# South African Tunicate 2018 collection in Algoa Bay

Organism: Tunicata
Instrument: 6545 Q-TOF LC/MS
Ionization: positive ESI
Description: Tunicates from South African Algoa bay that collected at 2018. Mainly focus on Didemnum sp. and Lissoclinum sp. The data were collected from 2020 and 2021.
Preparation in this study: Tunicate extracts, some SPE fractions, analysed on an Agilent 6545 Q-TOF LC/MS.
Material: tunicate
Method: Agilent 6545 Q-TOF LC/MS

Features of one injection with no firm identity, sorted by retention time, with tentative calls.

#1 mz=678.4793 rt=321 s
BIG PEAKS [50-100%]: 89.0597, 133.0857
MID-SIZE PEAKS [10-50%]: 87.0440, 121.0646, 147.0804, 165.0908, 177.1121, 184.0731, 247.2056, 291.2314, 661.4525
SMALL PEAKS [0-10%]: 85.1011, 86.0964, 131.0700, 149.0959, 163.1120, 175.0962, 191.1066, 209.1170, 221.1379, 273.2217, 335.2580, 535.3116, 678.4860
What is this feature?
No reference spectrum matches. Formula: undetermined. Neutral losses: NH3 to 661.4525. Fragments with one fitting formula: 163.1120 C11H15O+, 89.0597 C4H9O2+, 87.0440 C4H7O2+, 85.1011 C6H13+. Possible markers: 89.0597 (polyethylene glycol unit).

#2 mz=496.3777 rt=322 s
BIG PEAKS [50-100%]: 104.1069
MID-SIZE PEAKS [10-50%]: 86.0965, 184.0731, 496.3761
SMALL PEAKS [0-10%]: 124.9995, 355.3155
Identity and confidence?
Likely the lipid LPC O-17:0 (C25H54NO6P, [M+H]+). Confidence 0.80.
Peaks:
- 86.0965 C5H12N+
- 104.1069 C5H14NO+
- 124.9995 C2H6O4P+
- 496.3761 C25H55NO6P+ precursor

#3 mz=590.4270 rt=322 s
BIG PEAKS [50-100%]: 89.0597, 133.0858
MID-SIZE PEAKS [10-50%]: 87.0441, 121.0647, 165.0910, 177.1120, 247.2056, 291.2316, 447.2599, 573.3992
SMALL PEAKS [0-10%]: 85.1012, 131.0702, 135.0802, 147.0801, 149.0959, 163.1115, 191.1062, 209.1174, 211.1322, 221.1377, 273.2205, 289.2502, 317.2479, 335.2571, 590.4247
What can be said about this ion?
Tentatively CCCCCCCCCc1ccc(OCCOCCOCCOCCOCCOCCOCCOCCO)cc1 or a related isomer (C31H56O9, [M+NH4]+). Likely class: Phenol ethers. Confidence 0.52.
Chance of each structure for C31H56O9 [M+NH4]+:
- CCCCCCCCCc1ccc(OCCOCCOCCOCCOCCOCCOCCOCCO)cc1: 30%
- CCCCCCC(C)(C)c1ccc(OCCOCCOCCOCCOCCOCCOCCOCCO)cc1: 20%
- not listed: 50%
Peaks:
- 85.1012 C6H13+
- 87.0441 C4H7O2+
- 121.0647 C8H9O+
- 131.0702 C6H11O3+
- 135.0802 C9H11O+
- 147.0801 C10H11O+
- 149.0959 C10H13O+
- 163.1115 C11H15O+
- 165.0910 C10H13O2+
- 209.1174 C12H17O3+
- 247.2056 C17H27O+
- 291.2316 C19H31O2+
- 447.2599 C22H39O9+
- 573.3992 C31H57O9+
- 590.4247 C31H60NO9+ precursor

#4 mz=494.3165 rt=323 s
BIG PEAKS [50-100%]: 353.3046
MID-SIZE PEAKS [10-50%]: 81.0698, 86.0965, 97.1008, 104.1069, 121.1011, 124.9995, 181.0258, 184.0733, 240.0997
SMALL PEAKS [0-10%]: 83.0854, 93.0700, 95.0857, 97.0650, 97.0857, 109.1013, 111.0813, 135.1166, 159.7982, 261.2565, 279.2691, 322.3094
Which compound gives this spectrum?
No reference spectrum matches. Formula: undetermined. Fragments with one fitting formula: 135.1166 C10H15+, 121.1011 C9H13+, 111.0813 C7H11O+, 109.1013 C8H13+, 104.1069 C5H14NO+, 97.1008 C7H13+, 95.0857 C7H11+, 93.0700 C7H9+, 86.0965 C5H12N+, 83.0854 C6H11+, 81.0698 C6H9+. Possible markers: 104.1069 (choline).

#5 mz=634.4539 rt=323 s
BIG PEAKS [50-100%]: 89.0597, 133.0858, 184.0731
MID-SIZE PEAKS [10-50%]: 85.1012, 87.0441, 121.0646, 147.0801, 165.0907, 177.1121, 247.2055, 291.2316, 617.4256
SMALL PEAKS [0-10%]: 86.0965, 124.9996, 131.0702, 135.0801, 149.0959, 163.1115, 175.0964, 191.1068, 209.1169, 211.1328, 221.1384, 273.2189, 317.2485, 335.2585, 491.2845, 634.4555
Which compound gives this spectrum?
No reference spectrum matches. Formula: undetermined. Neutral losses: NH3 to 617.4256. Fragments with one fitting formula: 89.0597 C4H9O2+, 87.0441 C4H7O2+, 86.0965 C5H12N+, 85.1012 C6H13+. Possible markers: 89.0597 (polyethylene glycol unit).

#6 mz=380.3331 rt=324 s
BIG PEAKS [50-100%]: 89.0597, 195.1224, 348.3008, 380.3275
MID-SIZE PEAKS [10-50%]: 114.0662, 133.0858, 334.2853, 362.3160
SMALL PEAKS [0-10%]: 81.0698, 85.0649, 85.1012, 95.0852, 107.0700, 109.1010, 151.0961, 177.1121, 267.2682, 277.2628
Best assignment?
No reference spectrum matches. Formula: undetermined. Fragments with one fitting formula: 107.0700 C4H11O3+, 95.0852 C7H11+, 89.0597 C4H9O2+. Possible markers: 89.0597 (polyethylene glycol unit).

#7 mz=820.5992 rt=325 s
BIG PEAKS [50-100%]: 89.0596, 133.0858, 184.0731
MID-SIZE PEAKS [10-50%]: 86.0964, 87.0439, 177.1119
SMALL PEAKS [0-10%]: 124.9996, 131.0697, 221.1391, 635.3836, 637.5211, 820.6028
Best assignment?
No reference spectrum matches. Formula: undetermined. Fragments with one fitting formula: 89.0596 C4H9O2+, 87.0439 C4H7O2+, 86.0964 C5H12N+. Possible markers: 89.0596 (polyethylene glycol unit).

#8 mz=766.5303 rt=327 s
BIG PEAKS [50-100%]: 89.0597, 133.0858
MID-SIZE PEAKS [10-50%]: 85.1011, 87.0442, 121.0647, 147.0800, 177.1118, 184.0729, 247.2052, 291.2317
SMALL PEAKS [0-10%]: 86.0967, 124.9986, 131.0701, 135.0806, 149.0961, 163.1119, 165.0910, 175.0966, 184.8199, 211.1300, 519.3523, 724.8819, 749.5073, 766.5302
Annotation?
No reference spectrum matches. Formula: undetermined. Fragments with one fitting formula: 149.0961 C10H13O+, 135.0806 C9H11O+, 89.0597 C4H9O2+, 87.0442 C4H7O2+, 85.1011 C6H13+. Possible markers: 89.0597 (polyethylene glycol unit).

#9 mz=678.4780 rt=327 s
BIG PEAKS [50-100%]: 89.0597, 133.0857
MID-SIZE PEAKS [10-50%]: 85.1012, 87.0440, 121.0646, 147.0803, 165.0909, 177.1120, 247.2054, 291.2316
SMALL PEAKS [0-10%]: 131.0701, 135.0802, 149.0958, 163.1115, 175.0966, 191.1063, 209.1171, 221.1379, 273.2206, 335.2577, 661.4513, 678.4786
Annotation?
Tentatively CCCCCCCCCc1ccc(OCCOCCOCCOCCOCCOCCOCCOCCOCCOCCO)cc1 or a related isomer (C35H64O11, [M+NH4]+). Likely class: Phenol ethers. Confidence 0.52.
Chance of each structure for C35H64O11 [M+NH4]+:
- CCCCCCCCCc1ccc(OCCOCCOCCOCCOCCOCCOCCOCCOCCOCCO)cc1: 18%
- CCCCCCC(C)(C)c1ccc(OCCOCCOCCOCCOCCOCCOCCOCCOCCOCCO)cc1: 14%
- CC(C)CC(C)CC(C)c1ccc(OCCOCCOCCOCCOCCOCCOCCOCCOCCOCCO)cc1: 6%
- not listed: 62%
Peaks:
- 85.1012 C6H13+
- 87.0440 C4H7O2+
- 89.0597 C4H9O2+
- 121.0646 C8H9O+
- 131.0701 C6H11O3+
- 133.0857 C6H13O3+
- 147.0803 C10H11O+
- 149.0958 C10H13O+
- 163.1115 C11H15O+
- 165.0909 C10H13O2+
- 175.0966 C8H15O4+
- 177.1120 C8H17O4+
- 247.2054 C17H27O+
- 291.2316 C19H31O2+
- 335.2577 C21H35O3+
- 661.4513 C35H65O11+
- 678.4786 C35H68NO11+ precursor

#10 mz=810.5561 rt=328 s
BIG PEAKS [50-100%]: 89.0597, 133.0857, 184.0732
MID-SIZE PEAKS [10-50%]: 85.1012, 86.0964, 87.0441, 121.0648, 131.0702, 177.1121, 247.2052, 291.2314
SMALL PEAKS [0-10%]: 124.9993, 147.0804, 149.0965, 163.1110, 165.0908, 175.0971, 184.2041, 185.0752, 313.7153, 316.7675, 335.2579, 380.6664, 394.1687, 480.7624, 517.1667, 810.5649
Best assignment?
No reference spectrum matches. Formula: undetermined. Fragments with one fitting formula: 149.0965 C10H13O+, 121.0648 C8H9O+, 89.0597 C4H9O2+, 87.0441 C4H7O2+, 86.0964 C5H12N+, 85.1012 C6H13+. Possible markers: 89.0597 (polyethylene glycol unit).

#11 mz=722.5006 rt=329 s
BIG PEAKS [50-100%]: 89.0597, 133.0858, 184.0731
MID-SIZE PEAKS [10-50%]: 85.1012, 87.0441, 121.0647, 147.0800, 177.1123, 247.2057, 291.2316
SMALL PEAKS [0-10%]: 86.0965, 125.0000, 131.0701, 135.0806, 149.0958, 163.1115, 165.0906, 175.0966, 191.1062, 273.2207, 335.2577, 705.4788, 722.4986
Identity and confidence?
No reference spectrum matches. Formula: undetermined. Fragments with one fitting formula: 89.0597 C4H9O2+, 87.0441 C4H7O2+, 86.0965 C5H12N+, 85.1012 C6H13+. Possible markers: 89.0597 (polyethylene glycol unit).

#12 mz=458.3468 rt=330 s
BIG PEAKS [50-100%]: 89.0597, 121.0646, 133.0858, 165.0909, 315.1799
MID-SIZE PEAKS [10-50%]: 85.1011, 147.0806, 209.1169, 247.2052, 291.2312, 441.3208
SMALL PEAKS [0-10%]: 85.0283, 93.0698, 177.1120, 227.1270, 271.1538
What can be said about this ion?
Tentatively CCCCCCCCCc1ccc(OCCOCCOCCOCCOCCO)cc1 or a related isomer (C25H44O6, [M+NH4]+). Likely class: Benzene and substituted derivatives. Confidence 0.51.
Chance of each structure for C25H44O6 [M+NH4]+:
- CCCCCCC(C)(C)c1ccc(OCCOCCOCCOCCOCCO)cc1: 28%
- CCCCCCCCCc1ccc(OCCOCCOCCOCCOCCO)cc1: 14%
- not listed: 58%
Peaks:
- 85.1011 C6H13+
- 93.0698 C7H9+
- 121.0646 C8H9O+
- 147.0806 C10H11O+
- 165.0909 C10H13O2+
- 209.1169 C12H17O3+
- 227.1270 C12H19O4+
- 247.2052 C17H27O+
- 315.1799 C16H27O6+
- 441.3208 C25H45O6+

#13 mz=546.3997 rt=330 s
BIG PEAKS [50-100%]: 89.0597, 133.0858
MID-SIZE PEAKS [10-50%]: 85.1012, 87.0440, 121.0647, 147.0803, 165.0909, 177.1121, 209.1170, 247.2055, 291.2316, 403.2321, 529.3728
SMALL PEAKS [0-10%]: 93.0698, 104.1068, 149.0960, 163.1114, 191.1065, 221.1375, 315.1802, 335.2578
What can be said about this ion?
Tentatively CCCCCCCCCc1ccc(OCCOCCOCCOCCOCCOCCOCCO)cc1 or a related isomer (C29H52O8, [M+NH4]+). Likely class: Benzene and substituted derivatives. Confidence 0.52.
Chance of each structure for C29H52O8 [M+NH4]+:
- CCCCCCCCCc1ccc(OCCOCCOCCOCCOCCOCCOCCO)cc1: 22%
- CCCCCCC(C)(C)c1ccc(OCCOCCOCCOCCOCCOCCOCCO)cc1: 18%
- not listed: 60%
Peaks:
- 85.1012 C6H13+
- 87.0440 C4H7O2+
- 121.0647 C8H9O+
- 147.0803 C10H11O+
- 149.0960 C10H13O+
- 165.0909 C10H13O2+
- 209.1170 C12H17O3+
- 247.2055 C17H27O+
- 291.2316 C19H31O2+
- 403.2321 C20H35O8+
- 529.3728 C29H53O8+

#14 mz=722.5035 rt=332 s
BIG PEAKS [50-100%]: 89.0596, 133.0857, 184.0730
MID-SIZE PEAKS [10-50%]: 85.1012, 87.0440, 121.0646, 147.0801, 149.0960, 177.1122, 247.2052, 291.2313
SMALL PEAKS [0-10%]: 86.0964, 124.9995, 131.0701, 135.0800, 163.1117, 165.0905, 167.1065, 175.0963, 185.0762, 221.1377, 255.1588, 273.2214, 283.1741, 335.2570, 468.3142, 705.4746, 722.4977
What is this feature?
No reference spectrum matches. Formula: undetermined. Fragments with one fitting formula: 89.0596 C4H9O2+, 87.0440 C4H7O2+, 86.0964 C5H12N+, 85.1012 C6H13+. Possible markers: 89.0596 (polyethylene glycol unit).

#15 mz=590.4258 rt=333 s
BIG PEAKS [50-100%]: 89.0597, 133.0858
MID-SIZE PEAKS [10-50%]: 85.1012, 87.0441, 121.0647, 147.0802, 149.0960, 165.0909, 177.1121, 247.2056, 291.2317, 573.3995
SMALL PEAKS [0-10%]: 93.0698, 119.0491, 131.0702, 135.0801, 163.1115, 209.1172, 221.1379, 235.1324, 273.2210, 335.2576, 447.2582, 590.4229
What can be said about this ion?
Tentatively CCCCCCCCCc1ccc(OCCOCCOCCOCCOCCOCCOCCOCCO)cc1 or a related isomer (C31H56O9, [M+NH4]+). Likely class: Phenol ethers. Confidence 0.52.
Chance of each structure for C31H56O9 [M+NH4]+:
- CCCCCCCCCc1ccc(OCCOCCOCCOCCOCCOCCOCCOCCO)cc1: 30%
- CCCCCCC(C)(C)c1ccc(OCCOCCOCCOCCOCCOCCOCCOCCO)cc1: 20%
- not listed: 50%
Peaks:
- 85.1012 C6H13+
- 87.0441 C4H7O2+
- 121.0647 C8H9O+
- 131.0702 C6H11O3+
- 135.0801 C9H11O+
- 147.0802 C10H11O+
- 149.0960 C10H13O+
- 163.1115 C11H15O+
- 165.0909 C10H13O2+
- 209.1172 C12H17O3+
- 247.2056 C17H27O+
- 291.2317 C19H31O2+
- 447.2582 C22H39O9+
- 573.3995 C31H57O9+
- 590.4229 C31H60NO9+ precursor

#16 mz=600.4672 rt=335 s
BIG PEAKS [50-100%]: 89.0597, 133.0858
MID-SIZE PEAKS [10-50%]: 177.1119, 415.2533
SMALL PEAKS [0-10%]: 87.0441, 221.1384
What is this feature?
[M+NH4]+ of C30H62O10; probably Polidocanol, CCCCCCCCCCCCOCCOCCOCCOCCOCCOCCOCCOCCOCCO or a near isomer. Likely class: Organooxygen compounds. Confidence 0.86.
Chance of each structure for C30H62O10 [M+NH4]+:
- Polidocanol, CCCCCCCCCCCCOCCOCCOCCOCCOCCOCCOCCOCCOCCO: 86%
- not listed: 14%
Peaks:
- 87.0441 C4H7O2+
- 89.0597 C4H9O2+
- 133.0858 C6H13O3+
- 177.1119 C8H17O4+
- 415.2533 C18H39O10+

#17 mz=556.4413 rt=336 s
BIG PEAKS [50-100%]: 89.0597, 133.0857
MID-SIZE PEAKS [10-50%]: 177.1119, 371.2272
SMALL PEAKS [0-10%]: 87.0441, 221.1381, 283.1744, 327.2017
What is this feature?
[M+NH4]+ of C28H58O9; probably Octaethylene glycol monododecyl ether, CCCCCCCCCCCCOCCOCCOCCOCCOCCOCCOCCOCCO or a near isomer. Likely class: Organooxygen compounds. Confidence 0.75.
Chance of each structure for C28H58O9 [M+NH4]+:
- Octaethylene glycol monododecyl ether, CCCCCCCCCCCCOCCOCCOCCOCCOCCOCCOCCOCCO: 75%
- not listed: 25%
Peaks:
- 89.0597 C4H9O2+
- 133.0857 C6H13O3+
- 177.1119 C8H17O4+
- 371.2272 C16H35O9+

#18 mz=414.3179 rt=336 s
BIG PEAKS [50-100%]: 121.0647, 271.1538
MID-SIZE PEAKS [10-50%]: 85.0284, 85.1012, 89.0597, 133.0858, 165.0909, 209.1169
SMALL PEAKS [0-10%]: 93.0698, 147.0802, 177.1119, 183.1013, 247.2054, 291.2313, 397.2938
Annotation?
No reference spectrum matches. Formula: undetermined. Fragments with one fitting formula: 93.0698 C7H9+, 89.0597 C4H9O2+, 85.1012 C6H13+, 85.0284 C4H5O2+. Possible markers: 89.0597 (polyethylene glycol unit).

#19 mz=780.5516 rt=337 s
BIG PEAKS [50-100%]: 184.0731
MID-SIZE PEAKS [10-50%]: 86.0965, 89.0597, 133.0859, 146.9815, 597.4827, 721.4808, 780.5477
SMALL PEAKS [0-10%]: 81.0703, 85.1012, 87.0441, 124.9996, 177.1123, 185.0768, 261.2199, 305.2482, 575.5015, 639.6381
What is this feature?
Likely the lipid PC 36:5 (C44H78NO8P, [M+H]+). Confidence 0.79.
Peaks:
- 85.1012 C6H13+
- 86.0965 C5H12N+
- 87.0441 C4H7O2+
- 261.2199 C18H29O+
- 305.2482 C20H33O2+
- 575.5015 C37H67O4+
- 597.4827 C32H70O7P+
- 721.4808 C41H70O8P+
- 780.5477 C44H79NO8P+ precursor
